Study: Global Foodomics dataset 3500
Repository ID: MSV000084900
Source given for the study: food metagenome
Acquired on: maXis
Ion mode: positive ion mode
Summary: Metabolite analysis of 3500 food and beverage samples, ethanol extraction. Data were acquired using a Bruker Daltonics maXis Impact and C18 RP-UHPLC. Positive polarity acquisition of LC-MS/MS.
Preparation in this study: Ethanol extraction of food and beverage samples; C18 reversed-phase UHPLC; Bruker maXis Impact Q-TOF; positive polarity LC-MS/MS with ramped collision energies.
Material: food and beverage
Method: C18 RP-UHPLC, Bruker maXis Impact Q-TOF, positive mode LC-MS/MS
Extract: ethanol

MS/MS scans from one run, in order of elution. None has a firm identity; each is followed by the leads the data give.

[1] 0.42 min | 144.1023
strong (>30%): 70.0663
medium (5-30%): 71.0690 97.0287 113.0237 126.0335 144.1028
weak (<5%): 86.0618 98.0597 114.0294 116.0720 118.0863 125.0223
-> Ion formula probably C7H14NO2+.

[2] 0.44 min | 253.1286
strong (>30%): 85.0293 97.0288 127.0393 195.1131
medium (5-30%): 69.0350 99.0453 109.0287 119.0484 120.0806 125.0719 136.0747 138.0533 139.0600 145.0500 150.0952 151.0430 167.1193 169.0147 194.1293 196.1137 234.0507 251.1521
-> Likely formula C10H20O7 ([M+H]+, ion C10H21O7+). Much of the strong signal is not assigned to this ion.

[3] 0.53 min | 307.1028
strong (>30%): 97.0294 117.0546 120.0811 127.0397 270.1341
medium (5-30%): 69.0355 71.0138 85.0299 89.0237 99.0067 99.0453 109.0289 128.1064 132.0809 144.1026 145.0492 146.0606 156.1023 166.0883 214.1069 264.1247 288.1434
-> Mass differences fit C6H10O5 to 145.0492, C6H12O6 to 127.0397. By mass alone: 156.1023 C8H14NO2+, 120.0811 C8H10N+, 117.0546 C5H9O3+, 109.0289 C6H5O2+, 89.0237 C3H5O3+.
